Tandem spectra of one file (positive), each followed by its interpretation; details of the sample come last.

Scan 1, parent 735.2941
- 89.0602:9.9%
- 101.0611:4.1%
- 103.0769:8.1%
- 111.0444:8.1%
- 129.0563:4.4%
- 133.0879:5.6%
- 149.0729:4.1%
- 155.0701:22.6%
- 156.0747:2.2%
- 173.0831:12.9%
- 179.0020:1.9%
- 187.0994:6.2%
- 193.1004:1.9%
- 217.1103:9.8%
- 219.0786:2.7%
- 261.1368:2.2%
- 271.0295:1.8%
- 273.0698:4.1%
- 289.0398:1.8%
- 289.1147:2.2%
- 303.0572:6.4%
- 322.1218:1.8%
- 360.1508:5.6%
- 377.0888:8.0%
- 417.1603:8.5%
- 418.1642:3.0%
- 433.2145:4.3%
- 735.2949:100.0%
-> Low-mass fragments fit 101.0611 C5H9O2+, 89.0602 C4H9O2+. Commonly read as 89.0602 (polyethylene glycol unit), though other structures fit. Formula: undetermined. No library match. RT 4.7 min.

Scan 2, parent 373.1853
- 83.0497:7.3% C5H7O+
- 101.0600:10.2% C5H9O2+
- 111.0443:25.9% C6H7O2+
- 127.0754:3.2%
- 129.0546:17.1% C6H9O3+
- 147.0651:6.7% C6H11O4+
- 155.0701:48.8%
- 156.0735:5.1%
- 173.0807:100.0%
- 174.0840:10.0%
- 183.1014:3.6%
- 227.1275:6.2% C12H19O4+
- 245.1379:5.3% C12H21O5+
- 373.1852:28.8% C18H29O8+ precursor
-> Ion C18H29O8+, likely [M+H]+ of C18H28O8; structure open. (p = 0.87). RT 4.7 min.
Possible structures for C18H28O8 [M+H]+ (probability): O=C1CCCCC(=O)OCCOC(=O)CCCCC(=O)OCCCCO1 (in silico): 0.12 | O=C1CCCCC(=O)OCCCCOC(=O)CCC(=O)OCCCCO1 (in silico): 0.03 | not listed: 0.85

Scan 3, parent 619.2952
- 83.0497:7.0% C5H7O+
- 87.0446:6.8% C4H7O2+
- 89.0601:14.1% C4H9O2+
- 103.0756:26.7% C5H11O2+
- 111.0443:17.6% C6H7O2+
- 113.0605:2.4%
- 115.0768:3.8%
- 127.0770:4.5%
- 129.0548:8.7% C6H9O3+
- 133.0876:8.0%
- 143.0721:3.7%
- 147.1035:5.3%
- 149.0724:4.0%
- 155.0701:100.0%
- 156.0757:7.6%
- 167.0840:4.5%
- 173.0810:6.8%
- 187.0963:40.1% C9H15O4+
- 188.0997:5.9%
- 217.1069:5.9% C10H17O5+
- 219.0780:2.4%
- 359.1397:3.0%
- 575.2783:2.8%
- 619.2969:18.0% C29H47O14+ precursor
-> Best ion formula, uncertain: C29H47O14+. Another ion of the same compound would help confirm this. (p = 0.66). RT 4.7 min.

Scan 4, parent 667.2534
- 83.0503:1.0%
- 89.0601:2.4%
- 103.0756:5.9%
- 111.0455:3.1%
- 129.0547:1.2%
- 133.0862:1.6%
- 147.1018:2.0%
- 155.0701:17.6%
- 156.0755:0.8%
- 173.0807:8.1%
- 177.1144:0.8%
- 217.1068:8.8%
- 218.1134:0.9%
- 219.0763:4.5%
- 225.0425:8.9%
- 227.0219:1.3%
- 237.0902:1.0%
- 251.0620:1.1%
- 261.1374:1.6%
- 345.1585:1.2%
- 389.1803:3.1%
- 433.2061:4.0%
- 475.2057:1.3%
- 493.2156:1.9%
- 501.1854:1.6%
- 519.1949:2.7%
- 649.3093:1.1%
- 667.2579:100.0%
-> Low-mass fragments fit 111.0455 C6H7O2+, 89.0601 C4H9O2+, 83.0503 C5H7O+. Formula: undetermined. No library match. RT 4.7 min.

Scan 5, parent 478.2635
- 83.0496:6.1% C5H7O+
- 89.0602:12.8% C4H9O2+
- 101.0600:8.5% C5H9O2+
- 103.0757:11.3% C5H11O2+
- 111.0443:31.7% C6H7O2+
- 129.0546:18.8% C6H9O3+
- 133.0858:8.4%
- 147.0650:5.6% C6H11O4+
- 155.0701:100.0%
- 156.0735:9.7%
- 173.0807:81.5%
- 174.0842:8.4%
- 183.1013:6.9% C10H15O3+
- 199.0965:3.8%
- 201.1125:4.7% C10H17O4+
- 217.1068:54.6% C10H17O5+
- 218.1103:6.8%
- 227.1275:8.8% C12H19O4+
- 261.1334:6.3% C12H21O6+
- 345.1537:21.9% C16H25O8+
- 346.1572:4.6%
- 373.1852:8.4% C18H29O8+
- 389.1801:8.9% C18H29O9+ loss of C4H11NO
- 417.2113:91.6% C20H33O9+ loss of C2H7NO
- 418.2148:26.6%
- 433.2066:10.0% C20H33O10+ loss of C2H7N
- 461.2374:19.4% C22H37O10+ loss of NH3
- 462.2417:6.7%
-> Ion C22H40NO10+, likely [M+NH4]+ of C22H36O10; structure open. (p = 0.90). RT 4.7 min.

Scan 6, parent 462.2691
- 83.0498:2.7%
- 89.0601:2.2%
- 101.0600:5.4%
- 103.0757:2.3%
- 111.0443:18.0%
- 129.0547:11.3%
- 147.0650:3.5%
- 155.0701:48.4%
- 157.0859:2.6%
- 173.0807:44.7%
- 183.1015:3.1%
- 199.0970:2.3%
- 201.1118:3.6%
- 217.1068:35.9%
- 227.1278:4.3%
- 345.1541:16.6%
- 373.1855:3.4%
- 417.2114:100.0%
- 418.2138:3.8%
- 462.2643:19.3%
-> Mass differences fit C2H7N to 417.2114. Formula candidates: C22H40NO9+ 0.46. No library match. RT 4.6 min.

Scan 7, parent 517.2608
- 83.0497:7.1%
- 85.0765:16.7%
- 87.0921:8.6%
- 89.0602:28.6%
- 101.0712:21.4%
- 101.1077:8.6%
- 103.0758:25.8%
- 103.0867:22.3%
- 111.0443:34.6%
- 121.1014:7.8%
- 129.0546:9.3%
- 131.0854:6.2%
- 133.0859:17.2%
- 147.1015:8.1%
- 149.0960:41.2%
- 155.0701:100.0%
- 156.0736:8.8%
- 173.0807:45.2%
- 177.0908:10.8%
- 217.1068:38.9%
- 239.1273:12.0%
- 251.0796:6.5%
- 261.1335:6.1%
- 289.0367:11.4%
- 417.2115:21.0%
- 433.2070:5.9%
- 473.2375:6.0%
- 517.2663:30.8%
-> Low-mass fragments fit 131.0854 C10H11+, 121.1014 C9H13+, 103.0867 C4H11N2O+, 101.1077 C5H13N2+, 101.0712 C4H9N2O+, 89.0602 C4H9O2+, 87.0921 C4H11N2+, 85.0765 C4H9N2+. Commonly read as 89.0602 (polyethylene glycol unit), though other structures fit. Formula: undetermined. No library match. RT 4.6 min.

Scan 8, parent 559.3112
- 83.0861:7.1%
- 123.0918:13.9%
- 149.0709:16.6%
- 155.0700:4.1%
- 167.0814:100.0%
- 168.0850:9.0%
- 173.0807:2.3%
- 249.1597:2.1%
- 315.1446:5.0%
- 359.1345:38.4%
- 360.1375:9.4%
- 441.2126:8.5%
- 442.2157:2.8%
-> Low-mass fragments fit 123.0918 C7H11N2+, 83.0861 C6H11+. Formula: undetermined. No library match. RT 4.7 min.

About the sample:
Organism or sample type: Homo sapiens
MS platform: Q Exactive
Study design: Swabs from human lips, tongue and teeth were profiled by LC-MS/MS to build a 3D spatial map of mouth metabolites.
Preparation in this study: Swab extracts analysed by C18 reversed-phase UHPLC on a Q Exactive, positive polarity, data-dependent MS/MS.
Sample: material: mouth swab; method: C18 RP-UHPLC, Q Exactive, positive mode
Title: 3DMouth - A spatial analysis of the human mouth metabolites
